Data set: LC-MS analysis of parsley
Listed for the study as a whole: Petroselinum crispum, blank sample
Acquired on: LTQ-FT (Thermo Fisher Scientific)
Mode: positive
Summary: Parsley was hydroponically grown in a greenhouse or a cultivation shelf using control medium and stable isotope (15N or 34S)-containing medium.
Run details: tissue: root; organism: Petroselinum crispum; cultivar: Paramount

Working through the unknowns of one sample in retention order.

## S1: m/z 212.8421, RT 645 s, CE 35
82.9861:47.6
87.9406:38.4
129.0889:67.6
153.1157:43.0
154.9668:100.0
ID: Likely inorganic or metal-containing ion. (p = 0.65)

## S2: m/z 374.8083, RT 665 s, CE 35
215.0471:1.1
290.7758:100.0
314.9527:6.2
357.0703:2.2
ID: Likely inorganic or metal-containing ion. (p = 0.65)

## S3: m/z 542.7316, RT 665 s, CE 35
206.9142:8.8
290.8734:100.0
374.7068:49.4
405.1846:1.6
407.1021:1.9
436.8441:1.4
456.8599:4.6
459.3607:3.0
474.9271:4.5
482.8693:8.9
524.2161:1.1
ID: Likely inorganic or metal-containing ion. (p = 0.65)

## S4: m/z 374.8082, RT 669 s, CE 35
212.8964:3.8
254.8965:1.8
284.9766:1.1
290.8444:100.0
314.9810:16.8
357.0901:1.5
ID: Likely inorganic or metal-containing ion. (p = 0.65)

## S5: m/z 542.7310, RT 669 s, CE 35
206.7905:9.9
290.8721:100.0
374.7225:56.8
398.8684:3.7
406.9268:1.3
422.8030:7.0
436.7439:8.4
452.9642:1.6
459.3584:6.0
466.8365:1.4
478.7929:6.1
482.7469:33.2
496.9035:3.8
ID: Likely inorganic or metal-containing ion. (p = 0.65)

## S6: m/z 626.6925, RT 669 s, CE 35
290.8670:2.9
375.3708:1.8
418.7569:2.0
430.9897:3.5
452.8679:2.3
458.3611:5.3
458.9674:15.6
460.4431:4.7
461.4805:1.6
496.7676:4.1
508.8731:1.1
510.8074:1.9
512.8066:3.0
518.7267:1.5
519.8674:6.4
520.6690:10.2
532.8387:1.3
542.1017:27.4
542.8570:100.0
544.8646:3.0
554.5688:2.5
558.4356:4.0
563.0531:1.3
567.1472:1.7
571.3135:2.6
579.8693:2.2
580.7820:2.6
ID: Likely inorganic or metal-containing ion. (p = 0.65)

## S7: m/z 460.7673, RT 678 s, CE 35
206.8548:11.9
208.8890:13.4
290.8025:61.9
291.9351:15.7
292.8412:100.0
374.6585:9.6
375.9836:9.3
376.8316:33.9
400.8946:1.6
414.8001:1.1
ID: Likely inorganic or metal-containing ion. (p = 0.65)

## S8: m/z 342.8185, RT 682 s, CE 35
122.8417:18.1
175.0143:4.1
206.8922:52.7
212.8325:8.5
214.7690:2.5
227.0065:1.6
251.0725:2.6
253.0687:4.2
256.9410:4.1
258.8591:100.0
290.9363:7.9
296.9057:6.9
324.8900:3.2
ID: Likely inorganic or metal-containing ion. (p = 0.65)

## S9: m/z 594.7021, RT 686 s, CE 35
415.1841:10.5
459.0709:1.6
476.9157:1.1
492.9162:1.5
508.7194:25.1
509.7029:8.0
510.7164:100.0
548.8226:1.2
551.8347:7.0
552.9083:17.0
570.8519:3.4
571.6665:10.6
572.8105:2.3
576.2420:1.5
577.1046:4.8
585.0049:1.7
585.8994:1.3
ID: Likely inorganic or metal-containing ion. (p = 0.65)

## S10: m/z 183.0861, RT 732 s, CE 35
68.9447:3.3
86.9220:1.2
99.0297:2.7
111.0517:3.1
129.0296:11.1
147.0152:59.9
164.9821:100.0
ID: Best ion formula, uncertain: C6H15O6+. Much of the strong signal is not assigned to this ion.

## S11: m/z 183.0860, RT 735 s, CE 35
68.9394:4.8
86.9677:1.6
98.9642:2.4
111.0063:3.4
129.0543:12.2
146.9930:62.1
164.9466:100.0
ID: Best ion formula, uncertain: C6H15O6+. This scan alone may not settle the call. Much of the strong signal is not assigned to this ion.

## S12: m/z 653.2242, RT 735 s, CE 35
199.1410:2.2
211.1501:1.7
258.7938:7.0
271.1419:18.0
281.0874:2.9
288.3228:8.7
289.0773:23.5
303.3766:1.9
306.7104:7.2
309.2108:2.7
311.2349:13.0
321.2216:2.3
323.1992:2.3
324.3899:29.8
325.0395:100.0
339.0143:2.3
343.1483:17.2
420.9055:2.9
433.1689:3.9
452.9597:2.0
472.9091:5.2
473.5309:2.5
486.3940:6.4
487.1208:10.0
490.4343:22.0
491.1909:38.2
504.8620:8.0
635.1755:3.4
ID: Formula candidates: C35H33N4O9+ 0.08.

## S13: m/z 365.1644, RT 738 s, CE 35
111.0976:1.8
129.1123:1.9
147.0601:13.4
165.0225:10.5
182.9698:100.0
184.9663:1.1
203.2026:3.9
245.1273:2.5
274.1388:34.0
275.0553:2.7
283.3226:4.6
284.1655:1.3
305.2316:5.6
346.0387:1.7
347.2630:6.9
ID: Best ion formula, uncertain: C12H29O12+. This ion alone may not settle the call. Much of the strong signal is not assigned to this ion.

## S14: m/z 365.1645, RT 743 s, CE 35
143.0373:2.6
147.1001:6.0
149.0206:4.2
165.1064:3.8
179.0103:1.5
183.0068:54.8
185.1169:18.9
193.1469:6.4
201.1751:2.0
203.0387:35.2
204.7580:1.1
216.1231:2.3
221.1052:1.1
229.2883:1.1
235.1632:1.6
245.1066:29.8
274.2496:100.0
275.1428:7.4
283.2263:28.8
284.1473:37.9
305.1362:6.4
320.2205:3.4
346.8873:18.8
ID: Best ion formula, uncertain: C12H29O12+. This ion alone may not settle the call.

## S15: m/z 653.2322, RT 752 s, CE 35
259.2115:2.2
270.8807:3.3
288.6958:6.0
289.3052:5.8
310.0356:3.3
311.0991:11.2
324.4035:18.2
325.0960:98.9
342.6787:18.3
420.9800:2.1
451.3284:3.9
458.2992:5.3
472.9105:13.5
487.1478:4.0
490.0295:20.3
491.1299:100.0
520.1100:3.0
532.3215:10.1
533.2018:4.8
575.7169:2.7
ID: Formula candidates: C24H47O16P2+ 0.46.

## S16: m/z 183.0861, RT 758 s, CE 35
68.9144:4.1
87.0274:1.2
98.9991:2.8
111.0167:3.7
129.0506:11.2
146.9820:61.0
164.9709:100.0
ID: Best ion formula, uncertain: C6H15O6+. Much of the strong signal is not assigned to this ion.

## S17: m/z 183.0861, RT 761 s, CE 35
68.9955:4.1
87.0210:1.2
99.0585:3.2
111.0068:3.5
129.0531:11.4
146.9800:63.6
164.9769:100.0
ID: Best ion formula, uncertain: C6H15O6+. This scan alone may not settle the call. Much of the strong signal is not assigned to this ion.

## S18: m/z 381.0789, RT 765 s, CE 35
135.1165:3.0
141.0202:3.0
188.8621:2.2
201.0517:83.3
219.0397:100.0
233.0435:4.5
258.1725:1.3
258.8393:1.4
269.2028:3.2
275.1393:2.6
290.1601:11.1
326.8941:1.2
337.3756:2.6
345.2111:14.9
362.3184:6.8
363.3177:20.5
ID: Not annotated.

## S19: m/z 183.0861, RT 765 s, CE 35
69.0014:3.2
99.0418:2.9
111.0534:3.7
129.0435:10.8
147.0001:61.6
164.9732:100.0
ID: Best ion formula, uncertain: C6H15O6+. Much of the strong signal is not assigned to this ion.
